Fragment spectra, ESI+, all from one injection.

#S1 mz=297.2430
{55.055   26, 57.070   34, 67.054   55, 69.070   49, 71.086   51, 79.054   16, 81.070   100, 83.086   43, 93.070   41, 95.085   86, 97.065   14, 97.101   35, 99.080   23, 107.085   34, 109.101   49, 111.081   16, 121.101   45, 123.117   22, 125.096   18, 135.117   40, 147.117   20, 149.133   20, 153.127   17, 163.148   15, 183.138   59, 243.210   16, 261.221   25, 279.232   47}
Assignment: A weak lead: FA 18:1;O2, C18H34O4, [M+H-H2O]+. RT = 495 s.
Peaks: m/z 55.055 C4H7+; m/z 57.070 C4H9+; m/z 67.054 C5H7+; m/z 69.070 C5H9+; m/z 71.086 C5H11+; m/z 79.054 C6H7+; m/z 81.070 C6H9+; m/z 83.086 C6H11+; m/z 93.070 C7H9+; m/z 95.085 C7H11+; m/z 97.065 C6H9O+; m/z 97.101 C7H13+; m/z 99.080 C6H11O+; m/z 107.085 C8H11+; m/z 109.101 C8H13+; m/z 111.081 C7H11O+; m/z 123.117 C9H15+; m/z 125.096 C8H13O+; m/z 147.117 C11H15+; m/z 149.133 C11H17+; m/z 153.127 C10H17O+; m/z 163.148 C12H19+; m/z 183.138 C11H19O2+; m/z 243.210 C18H27+ (3 H2O lost); m/z 261.221 C18H29O+ (2 H2O lost); m/z 279.232 C18H31O2+ (H2O lost)

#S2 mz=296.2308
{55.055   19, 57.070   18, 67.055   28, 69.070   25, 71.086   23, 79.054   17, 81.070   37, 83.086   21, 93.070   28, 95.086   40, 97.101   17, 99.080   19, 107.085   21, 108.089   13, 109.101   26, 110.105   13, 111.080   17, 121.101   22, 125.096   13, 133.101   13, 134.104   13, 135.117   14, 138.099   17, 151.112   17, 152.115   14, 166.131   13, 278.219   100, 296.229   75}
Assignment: Ion formula C18H31O3+; adduct and structure open. Likely class: Fatty Acyls. The selected precursor is its M+1 isotope peak. RT = 495 s

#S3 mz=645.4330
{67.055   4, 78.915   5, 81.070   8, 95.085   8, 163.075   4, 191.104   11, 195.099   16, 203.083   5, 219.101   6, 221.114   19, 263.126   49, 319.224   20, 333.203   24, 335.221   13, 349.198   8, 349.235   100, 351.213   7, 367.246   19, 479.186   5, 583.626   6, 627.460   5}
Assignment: Ranked ion formulas (unconfirmed): C36H62NaO8+, score 0.32. By mass alone: 95.085 C7H11+, 81.070 C6H9+. RT = 496 s

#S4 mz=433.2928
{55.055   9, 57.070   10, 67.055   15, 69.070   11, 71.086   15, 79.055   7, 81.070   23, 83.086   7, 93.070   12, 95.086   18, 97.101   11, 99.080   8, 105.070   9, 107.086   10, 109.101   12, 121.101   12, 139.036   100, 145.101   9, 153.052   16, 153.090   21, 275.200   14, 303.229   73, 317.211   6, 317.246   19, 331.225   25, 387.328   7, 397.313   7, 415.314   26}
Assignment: By mass alone: 145.101 C11H13+, 109.101 C8H13+, 107.086 C8H11+, 105.070 C8H9+, 99.080 C6H11O+, 97.101 C7H13+, 95.086 C7H11+, 93.070 C7H9+, 83.086 C6H11+, 81.070 C6H9+, 79.055 C6H7+, 71.086 C5H11+, 69.070 C5H9+, 67.055 C5H7+, 57.070 C4H9+, 55.055 C4H7+. RT = 497 s

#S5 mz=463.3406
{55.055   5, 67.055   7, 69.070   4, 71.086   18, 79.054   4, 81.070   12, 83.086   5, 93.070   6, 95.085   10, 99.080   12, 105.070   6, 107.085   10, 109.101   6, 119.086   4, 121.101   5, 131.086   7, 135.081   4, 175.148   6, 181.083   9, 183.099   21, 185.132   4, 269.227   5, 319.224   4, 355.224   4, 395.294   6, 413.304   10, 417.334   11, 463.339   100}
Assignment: By mass alone: 135.081 C9H11O+, 131.086 C10H11+, 119.086 C9H11+, 109.101 C8H13+, 107.085 C8H11+, 105.070 C8H9+, 99.080 C6H11O+, 95.085 C7H11+, 93.070 C7H9+, 83.086 C6H11+, 81.070 C6H9+, 79.054 C6H7+, 71.086 C5H11+, 69.070 C5H9+, 67.055 C5H7+, 55.055 C4H7+. RT = 498 s

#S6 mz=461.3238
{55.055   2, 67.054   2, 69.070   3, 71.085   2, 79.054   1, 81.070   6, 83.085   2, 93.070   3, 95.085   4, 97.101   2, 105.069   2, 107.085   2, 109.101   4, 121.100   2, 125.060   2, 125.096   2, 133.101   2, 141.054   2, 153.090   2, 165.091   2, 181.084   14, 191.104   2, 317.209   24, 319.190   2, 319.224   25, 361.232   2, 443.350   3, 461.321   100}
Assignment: Tentative composition C26H46NaO5+. A better scan would help confirm this. RT = 499 s.
Peaks: m/z 55.055 C4H7+; m/z 67.054 C5H7+; m/z 69.070 C5H9+; m/z 71.085 C5H11+; m/z 79.054 C6H7+; m/z 81.070 C6H9+; m/z 83.085 C6H11+; m/z 93.070 C7H9+; m/z 95.085 C7H11+; m/z 97.101 C7H13+; m/z 105.069 C8H9+; m/z 107.085 C8H11+; m/z 109.101 C8H13+; m/z 125.060 C7H9O2+; m/z 125.096 C8H13O+; m/z 141.054 C7H9O3+; m/z 153.090 C9H13O2+; m/z 165.091 C10H13O2+; m/z 181.084 C8H14NaO3+; m/z 191.104 C10H16NaO2+; m/z 317.209 C18H30NaO3+; m/z 319.224 C18H32NaO3+; m/z 461.321 C26H46NaO5+ (precursor)

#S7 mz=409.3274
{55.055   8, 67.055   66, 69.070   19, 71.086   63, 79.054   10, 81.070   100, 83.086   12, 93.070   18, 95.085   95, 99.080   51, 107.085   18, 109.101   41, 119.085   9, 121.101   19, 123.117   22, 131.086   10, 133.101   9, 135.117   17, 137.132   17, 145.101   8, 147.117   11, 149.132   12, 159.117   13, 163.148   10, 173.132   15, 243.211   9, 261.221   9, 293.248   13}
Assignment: By mass alone: 173.132 C13H17+, 163.148 C12H19+, 159.117 C12H15+, 149.132 C11H17+, 147.117 C11H15+, 145.101 C11H13+, 137.132 C10H17+, 131.086 C10H11+, 123.117 C9H15+, 119.085 C9H11+, 109.101 C8H13+, 107.085 C8H11+, 99.080 C6H11O+, 95.085 C7H11+, 93.070 C7H9+, 83.086 C6H11+, 81.070 C6H9+, 79.054 C6H7+, 71.086 C5H11+, 69.070 C5H9+, 67.055 C5H7+, 55.055 C4H7+. RT = 500 s

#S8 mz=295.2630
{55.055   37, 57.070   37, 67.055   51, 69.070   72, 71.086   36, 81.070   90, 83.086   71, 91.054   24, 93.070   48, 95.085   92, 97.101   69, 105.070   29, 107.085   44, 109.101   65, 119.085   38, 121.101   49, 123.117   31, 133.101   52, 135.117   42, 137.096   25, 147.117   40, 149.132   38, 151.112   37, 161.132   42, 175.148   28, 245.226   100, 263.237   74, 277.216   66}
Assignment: A weak lead: FA 18:1;O methyl ester, C19H36O3, [M+H-H2O]+. RT = 500 s.
Peaks: m/z 55.055 C4H7+; m/z 57.070 C4H9+; m/z 67.055 C5H7+; m/z 69.070 C5H9+; m/z 71.086 C5H11+; m/z 81.070 C6H9+; m/z 83.086 C6H11+; m/z 91.054 C7H7+; m/z 93.070 C7H9+; m/z 95.085 C7H11+; m/z 97.101 C7H13+; m/z 105.070 C8H9+; m/z 107.085 C8H11+; m/z 109.101 C8H13+; m/z 119.085 C9H11+; m/z 123.117 C9H15+; m/z 137.096 C9H13O+; m/z 147.117 C11H15+; m/z 149.132 C11H17+; m/z 151.112 C10H15O+; m/z 161.132 C12H17+; m/z 245.226 C18H29+ (CH6O2 lost); m/z 263.237 C18H31O+ (CH4O lost)

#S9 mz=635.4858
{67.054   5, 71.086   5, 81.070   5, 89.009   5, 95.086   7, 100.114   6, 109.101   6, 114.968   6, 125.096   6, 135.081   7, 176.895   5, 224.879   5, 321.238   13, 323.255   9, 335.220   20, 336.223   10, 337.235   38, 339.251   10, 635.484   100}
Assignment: Tentative composition C36H68NaO7+. RT = 500 s.
Peaks: m/z 67.054 C5H7+; m/z 71.086 C5H11+; m/z 81.070 C6H9+; m/z 95.086 C7H11+; m/z 109.101 C8H13+; m/z 125.096 C8H13O+; m/z 135.081 C9H11O+; m/z 323.255 C18H36NaO3+; m/z 335.220 C18H32NaO4+; m/z 337.235 C18H34NaO4+; m/z 339.251 C18H36NaO4+; m/z 635.484 C36H68NaO7+ (precursor)

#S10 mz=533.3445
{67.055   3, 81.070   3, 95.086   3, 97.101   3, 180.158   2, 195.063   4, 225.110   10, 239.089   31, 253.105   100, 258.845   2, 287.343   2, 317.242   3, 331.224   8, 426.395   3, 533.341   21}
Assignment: Tentative composition C29H50NaO7+. A better scan would help confirm this. RT = 500 s.
Peaks: m/z 225.110 C10H18NaO4+; m/z 239.089 C10H16NaO5+; m/z 253.105 C11H18NaO5+; m/z 331.224 C19H32NaO3+; m/z 533.341 C29H50NaO7+ (precursor)

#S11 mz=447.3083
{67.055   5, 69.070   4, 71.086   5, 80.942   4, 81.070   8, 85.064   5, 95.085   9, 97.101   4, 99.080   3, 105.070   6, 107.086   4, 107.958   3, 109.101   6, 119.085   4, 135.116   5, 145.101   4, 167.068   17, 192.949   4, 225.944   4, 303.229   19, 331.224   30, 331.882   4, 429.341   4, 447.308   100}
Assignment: Tentative composition C25H44NaO5+. A better scan would help confirm this. RT = 502 s.
Peaks: m/z 67.055 C5H7+; m/z 69.070 C5H9+; m/z 71.086 C5H11+; m/z 81.070 C6H9+; m/z 85.064 C5H9O+; m/z 95.085 C7H11+; m/z 97.101 C7H13+; m/z 99.080 C6H11O+; m/z 105.070 C8H9+; m/z 107.086 C8H11+; m/z 109.101 C8H13+; m/z 119.085 C9H11+; m/z 145.101 C11H13+; m/z 167.068 C7H12NaO3+; m/z 303.229 C18H32NaO2+; m/z 331.224 C19H32NaO3+; m/z 447.308 C25H44NaO5+ (precursor)

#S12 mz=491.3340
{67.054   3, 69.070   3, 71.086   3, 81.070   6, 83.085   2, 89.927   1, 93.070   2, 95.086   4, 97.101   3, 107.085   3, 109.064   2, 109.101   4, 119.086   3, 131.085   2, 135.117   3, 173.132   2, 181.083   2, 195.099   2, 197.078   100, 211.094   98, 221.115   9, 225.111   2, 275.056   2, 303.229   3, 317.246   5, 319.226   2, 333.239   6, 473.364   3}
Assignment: Tentative composition C27H48NaO6+. Another ion of the same compound would help confirm this. RT = 502 s.
Peaks: m/z 81.070 C6H9+; m/z 95.086 C7H11+; m/z 109.101 C8H13+; m/z 197.078 C8H14NaO4+; m/z 211.094 C9H16NaO4+; m/z 221.115 C11H18NaO3+; m/z 317.246 C19H34NaO2+; m/z 333.239 C19H34NaO3+

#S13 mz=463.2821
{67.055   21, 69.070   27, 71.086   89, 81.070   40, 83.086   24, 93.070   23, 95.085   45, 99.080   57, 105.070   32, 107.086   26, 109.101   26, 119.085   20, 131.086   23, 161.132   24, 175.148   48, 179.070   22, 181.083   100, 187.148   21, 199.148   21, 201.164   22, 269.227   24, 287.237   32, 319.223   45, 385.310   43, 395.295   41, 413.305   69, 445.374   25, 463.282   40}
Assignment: Tentative composition C25H44KO5+. Another ion of the same compound would help confirm this. RT = 504 s.
Peaks: m/z 67.055 C5H7+; m/z 69.070 C5H9+; m/z 71.086 C5H11+; m/z 81.070 C6H9+; m/z 83.086 C6H11+; m/z 93.070 C7H9+; m/z 95.085 C7H11+; m/z 99.080 C6H11O+; m/z 105.070 C8H9+; m/z 107.086 C8H11+; m/z 109.101 C8H13+; m/z 119.085 C9H11+; m/z 131.086 C10H11+; m/z 161.132 C12H17+; m/z 175.148 C13H19+; m/z 179.070 C10H11O3+; m/z 187.148 C14H19+; m/z 199.148 C15H19+; m/z 201.164 C15H21+; m/z 287.237 C20H31O+; m/z 463.282 C25H44KO5+ (precursor)

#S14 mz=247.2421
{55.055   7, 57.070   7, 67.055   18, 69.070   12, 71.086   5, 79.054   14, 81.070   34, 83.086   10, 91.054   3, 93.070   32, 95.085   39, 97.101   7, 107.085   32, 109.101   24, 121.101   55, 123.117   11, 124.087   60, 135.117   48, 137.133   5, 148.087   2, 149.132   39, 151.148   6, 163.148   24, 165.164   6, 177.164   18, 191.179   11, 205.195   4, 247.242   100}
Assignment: Ion formula C18H31+; adduct and structure open. RT = 504 s.
Peaks: m/z 55.055 C4H7+; m/z 57.070 C4H9+; m/z 67.055 C5H7+; m/z 69.070 C5H9+; m/z 71.086 C5H11+; m/z 79.054 C6H7+; m/z 81.070 C6H9+; m/z 83.086 C6H11+; m/z 91.054 C7H7+; m/z 93.070 C7H9+; m/z 95.085 C7H11+; m/z 97.101 C7H13+; m/z 107.085 C8H11+; m/z 109.101 C8H13+; m/z 123.117 C9H15+; m/z 137.133 C10H17+; m/z 149.132 C11H17+ (C7H14 lost); m/z 151.148 C11H19+ (C7H12 lost); m/z 163.148 C12H19+ (C6H12 lost); m/z 165.164 C12H21+ (C6H10 lost); m/z 177.164 C13H21+ (C5H10 lost); m/z 191.179 C14H23+ (C4H8 lost); m/z 205.195 C15H25+ (C3H6 lost); m/z 247.242 C18H31+ (precursor)

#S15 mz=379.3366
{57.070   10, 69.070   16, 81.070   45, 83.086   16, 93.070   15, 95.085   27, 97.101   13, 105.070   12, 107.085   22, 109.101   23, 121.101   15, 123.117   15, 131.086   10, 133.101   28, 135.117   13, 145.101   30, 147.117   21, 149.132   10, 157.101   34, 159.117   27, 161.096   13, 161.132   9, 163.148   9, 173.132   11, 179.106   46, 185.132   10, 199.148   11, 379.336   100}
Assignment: Ion formula C28H43+; adduct and structure open. Likely class: Steroids and steroid derivatives. RT = 505 s.
Peaks: m/z 57.070 C4H9+; m/z 69.070 C5H9+; m/z 81.070 C6H9+; m/z 83.086 C6H11+; m/z 93.070 C7H9+; m/z 95.085 C7H11+; m/z 97.101 C7H13+; m/z 105.070 C8H9+; m/z 107.085 C8H11+; m/z 109.101 C8H13+; m/z 123.117 C9H15+; m/z 131.086 C10H11+; m/z 145.101 C11H13+; m/z 147.117 C11H15+; m/z 149.132 C11H17+; m/z 157.101 C12H13+; m/z 159.117 C12H15+; m/z 161.132 C12H17+; m/z 163.148 C12H19+; m/z 173.132 C13H17+; m/z 185.132 C14H17+; m/z 199.148 C15H19+; m/z 379.336 C28H43+ (precursor)

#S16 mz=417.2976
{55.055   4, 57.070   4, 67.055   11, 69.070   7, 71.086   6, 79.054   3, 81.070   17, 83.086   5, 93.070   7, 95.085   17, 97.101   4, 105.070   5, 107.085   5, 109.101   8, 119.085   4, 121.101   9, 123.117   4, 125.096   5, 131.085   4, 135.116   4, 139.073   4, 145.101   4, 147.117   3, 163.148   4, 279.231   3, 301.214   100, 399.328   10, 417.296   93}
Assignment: [M+Na]+ of C24H42O4; a weak lead is 8-hexanoyloxyoctadeca-9,12-dienoic acid, CCCCCC=CCC=CC(CCCCCCC(=O)O)OC(=O)CCCCC or something close to it. RT = 505 s.
Peaks: m/z 55.055 C4H7+; m/z 57.070 C4H9+; m/z 67.055 C5H7+; m/z 69.070 C5H9+; m/z 71.086 C5H11+; m/z 81.070 C6H9+; m/z 83.086 C6H11+; m/z 93.070 C7H9+; m/z 95.085 C7H11+; m/z 105.070 C8H9+; m/z 107.085 C8H11+; m/z 109.101 C8H13+; m/z 123.117 C9H15+; m/z 125.096 C8H13O+; m/z 131.085 C10H11+; m/z 139.073 C6H12NaO2+; m/z 301.214 C18H30NaO2+; m/z 417.296 C24H42NaO4+ (precursor)
Candidates for C24H42O4 [M+Na]+, with the chance of each: 0.36 8-hexanoyloxyoctadeca-9,12-dienoic acid, CCCCCC=CCC=CC(CCCCCCC(=O)O)OC(=O)CCCCC; 0.64 none of these

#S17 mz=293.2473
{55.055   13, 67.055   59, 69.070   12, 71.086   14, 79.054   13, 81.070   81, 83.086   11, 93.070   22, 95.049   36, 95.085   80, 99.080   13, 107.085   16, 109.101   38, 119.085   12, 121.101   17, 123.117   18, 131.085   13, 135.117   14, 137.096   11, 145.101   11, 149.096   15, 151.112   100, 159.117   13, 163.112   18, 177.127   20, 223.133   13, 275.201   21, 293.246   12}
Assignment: A weak lead: FA 18:3 methyl ester, C19H32O2, [M+H]+. RT = 506 s.
Peaks: m/z 55.055 C4H7+; m/z 67.055 C5H7+; m/z 69.070 C5H9+; m/z 71.086 C5H11+; m/z 79.054 C6H7+; m/z 81.070 C6H9+; m/z 83.086 C6H11+; m/z 93.070 C7H9+; m/z 95.049 C6H7O+; m/z 95.085 C7H11+; m/z 99.080 C6H11O+; m/z 107.085 C8H11+; m/z 109.101 C8H13+; m/z 119.085 C9H11+; m/z 123.117 C9H15+; m/z 131.085 C10H11+; m/z 137.096 C9H13O+; m/z 145.101 C11H13+; m/z 149.096 C10H13O+; m/z 151.112 C10H15O+; m/z 159.117 C12H15+; m/z 163.112 C11H15O+; m/z 177.127 C12H17O+; m/z 293.246 C19H33O2+ (precursor)

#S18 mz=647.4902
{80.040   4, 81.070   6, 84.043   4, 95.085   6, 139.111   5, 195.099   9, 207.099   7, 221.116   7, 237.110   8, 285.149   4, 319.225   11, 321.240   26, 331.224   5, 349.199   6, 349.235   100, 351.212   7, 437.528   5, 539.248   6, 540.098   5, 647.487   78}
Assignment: By mass alone: 95.085 C7H11+, 81.070 C6H9+. RT = 508 s

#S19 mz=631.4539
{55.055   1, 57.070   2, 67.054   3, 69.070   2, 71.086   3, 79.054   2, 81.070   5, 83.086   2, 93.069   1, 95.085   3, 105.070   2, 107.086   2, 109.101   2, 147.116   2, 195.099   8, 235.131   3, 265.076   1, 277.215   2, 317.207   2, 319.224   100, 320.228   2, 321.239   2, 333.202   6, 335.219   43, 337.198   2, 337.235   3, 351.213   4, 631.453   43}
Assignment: Likely formula C36H64O7 ([M+Na]+, ion C36H64NaO7+). RT = 508 s.
Peaks: m/z 81.070 C6H9+; m/z 195.099 C9H16NaO3+; m/z 319.224 C18H32NaO3+; m/z 335.219 C18H32NaO4+; m/z 631.453 C36H64NaO7+ (precursor)

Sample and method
Source given for the study: environmental samples
Instrument: Q Exactive
Sample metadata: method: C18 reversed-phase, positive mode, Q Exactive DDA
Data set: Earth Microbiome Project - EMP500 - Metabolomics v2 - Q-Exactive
